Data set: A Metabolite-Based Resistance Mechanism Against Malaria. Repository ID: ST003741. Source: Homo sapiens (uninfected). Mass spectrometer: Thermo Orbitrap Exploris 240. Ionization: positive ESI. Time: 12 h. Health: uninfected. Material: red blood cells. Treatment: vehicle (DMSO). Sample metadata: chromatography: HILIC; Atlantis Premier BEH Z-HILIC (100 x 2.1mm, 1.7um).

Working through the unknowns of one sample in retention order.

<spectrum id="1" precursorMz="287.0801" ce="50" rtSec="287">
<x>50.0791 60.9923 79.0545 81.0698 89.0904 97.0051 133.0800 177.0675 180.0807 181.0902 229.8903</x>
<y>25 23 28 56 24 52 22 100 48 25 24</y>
<annotation>"" "CHO3+" "C6H7+" "C6H9+" "" "CH6O3P+" "" "C7H14O3P+" "" "" ""</annotation>
</spectrum>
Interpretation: Best ion formula, uncertain: C9H21O6P2+. Estimated probability 0.70.
Candidates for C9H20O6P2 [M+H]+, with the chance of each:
  CCC1(COP(C)(=O)OC)COP(C)(=O)OC1: 36%
  something else: 64%

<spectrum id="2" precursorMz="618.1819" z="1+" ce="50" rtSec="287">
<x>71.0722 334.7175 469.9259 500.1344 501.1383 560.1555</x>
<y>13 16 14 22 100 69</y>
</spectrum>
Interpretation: No confident match or formula.

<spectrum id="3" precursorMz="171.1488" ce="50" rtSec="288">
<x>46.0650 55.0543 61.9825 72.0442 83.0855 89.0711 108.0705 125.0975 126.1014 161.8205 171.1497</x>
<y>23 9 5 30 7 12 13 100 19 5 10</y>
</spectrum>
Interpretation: Best ion formula, uncertain: C9H19N2O+. This scan alone may not settle the call. The spectrum may be mixed.

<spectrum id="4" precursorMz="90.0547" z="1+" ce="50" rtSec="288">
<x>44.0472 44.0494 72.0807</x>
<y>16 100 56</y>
<annotation>"" "C2H6N+" ""</annotation>
</spectrum>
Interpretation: Likely formula C3H7NO2 ([M+H]+, ion C3H8NO2+). Estimated probability 0.83.
Candidates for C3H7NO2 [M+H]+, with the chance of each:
  Methylglycinate, COC(=O)CN: 11%
  something else: 89%

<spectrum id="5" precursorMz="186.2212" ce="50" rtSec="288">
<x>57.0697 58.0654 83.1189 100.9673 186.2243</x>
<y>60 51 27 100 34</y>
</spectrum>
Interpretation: The ion is C12H28N+. The spectrum may be mixed.

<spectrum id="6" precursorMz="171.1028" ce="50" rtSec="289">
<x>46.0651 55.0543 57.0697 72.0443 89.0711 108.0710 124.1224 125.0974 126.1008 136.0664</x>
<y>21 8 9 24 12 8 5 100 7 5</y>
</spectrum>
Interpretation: Neutral losses: CH2O2 to 125.0974. Small ions: 57.0697 C4H9+, 55.0543 C4H7+.

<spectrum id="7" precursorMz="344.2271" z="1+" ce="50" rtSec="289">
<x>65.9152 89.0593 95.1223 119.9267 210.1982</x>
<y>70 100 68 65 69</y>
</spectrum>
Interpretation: Tentatively heptaethylene glycol, OCCOCCOCCOCCOCCOCCOCCO (C14H30O8, [M+NH4]+). Some main peaks are unassigned, so the spectrum may be mixed.

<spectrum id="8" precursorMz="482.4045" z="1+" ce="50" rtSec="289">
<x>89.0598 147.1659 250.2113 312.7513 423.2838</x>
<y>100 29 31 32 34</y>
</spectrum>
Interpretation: Best ion formula, uncertain: C25H56NO7+. This scan alone may not settle the call. Some main peaks are unassigned, so the spectrum may be mixed.

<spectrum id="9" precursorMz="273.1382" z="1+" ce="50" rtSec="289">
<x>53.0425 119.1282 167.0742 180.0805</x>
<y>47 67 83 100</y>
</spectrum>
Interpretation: The ion is C19H17N2+. This scan alone may not settle the call.

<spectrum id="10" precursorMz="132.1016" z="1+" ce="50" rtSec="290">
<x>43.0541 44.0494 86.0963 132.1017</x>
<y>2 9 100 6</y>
<annotation>"" "C2H6N+" "C5H12N+" "precursor"</annotation>
</spectrum>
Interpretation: [M+H]+ of C6H13NO2; probably Leucine, CC(C)CC(N)C(=O)O or a near isomer. Likely class: Carboxylic acids and derivatives. Estimated probability 0.82.
Candidates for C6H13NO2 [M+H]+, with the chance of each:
  Leucine, CC(C)CC(N)C(=O)O: 82%
  something else: 18%

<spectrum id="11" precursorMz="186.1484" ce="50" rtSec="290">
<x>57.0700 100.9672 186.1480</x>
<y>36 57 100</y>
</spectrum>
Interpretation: Best ion formula, uncertain: C10H20NO2+. The spectrum may be mixed.

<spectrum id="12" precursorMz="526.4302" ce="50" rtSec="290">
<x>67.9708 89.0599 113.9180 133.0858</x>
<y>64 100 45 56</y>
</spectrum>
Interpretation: Best ion formula, uncertain: C27H60NO8+. Estimated probability 0.56.

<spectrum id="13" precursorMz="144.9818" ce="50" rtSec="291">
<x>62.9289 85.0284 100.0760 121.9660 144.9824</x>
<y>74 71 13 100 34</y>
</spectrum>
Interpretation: Likely inorganic or metal-containing ion. Estimated probability 0.65. The spectrum may be mixed.

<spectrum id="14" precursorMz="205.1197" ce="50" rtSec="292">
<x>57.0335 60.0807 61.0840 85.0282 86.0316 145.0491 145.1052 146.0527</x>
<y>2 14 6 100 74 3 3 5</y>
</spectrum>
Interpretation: Small ions: 85.0282 C4H5O2+, 60.0807 C3H10N+. The spectrum may be mixed.

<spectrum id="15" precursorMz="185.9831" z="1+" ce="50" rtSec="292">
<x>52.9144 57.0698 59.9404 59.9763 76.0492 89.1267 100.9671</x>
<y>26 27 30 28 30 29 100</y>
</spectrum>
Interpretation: Likely inorganic or metal-containing ion. Estimated probability 0.65. The spectrum may be mixed.

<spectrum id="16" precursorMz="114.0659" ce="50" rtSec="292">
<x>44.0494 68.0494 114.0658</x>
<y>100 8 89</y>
<annotation>"C2H6N+" "" "precursor"</annotation>
</spectrum>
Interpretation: Likely formula C4H7N3O ([M+H]+, ion C4H8N3O+). Estimated probability 0.88.
Candidates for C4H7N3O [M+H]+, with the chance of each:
  Creatinine, CN1CC(=O)NC1=N: 41%
  something else: 59%

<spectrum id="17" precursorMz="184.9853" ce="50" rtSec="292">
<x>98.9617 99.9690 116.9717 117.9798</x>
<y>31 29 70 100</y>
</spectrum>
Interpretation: Likely inorganic or metal-containing ion. Estimated probability 0.65.

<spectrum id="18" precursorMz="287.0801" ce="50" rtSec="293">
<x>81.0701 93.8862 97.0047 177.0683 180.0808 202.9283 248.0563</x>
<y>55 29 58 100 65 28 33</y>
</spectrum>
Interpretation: Best ion formula, uncertain: C9H21O6P2+. This scan alone may not settle the call.

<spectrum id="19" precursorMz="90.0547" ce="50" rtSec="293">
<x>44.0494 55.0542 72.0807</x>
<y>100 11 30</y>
<annotation>"C2H6N+" "" ""</annotation>
</spectrum>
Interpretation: Likely formula C3H7NO2 ([M+H]+, ion C3H8NO2+). Estimated probability 0.83.
Candidates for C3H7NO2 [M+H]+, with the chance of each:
  beta-Alanine, NCCC(=O)O: 30%
  Alanine, CC(N)C(=O)O: 4%
  Sarcosine, CNCC(=O)O: 3%
  something else: 63%
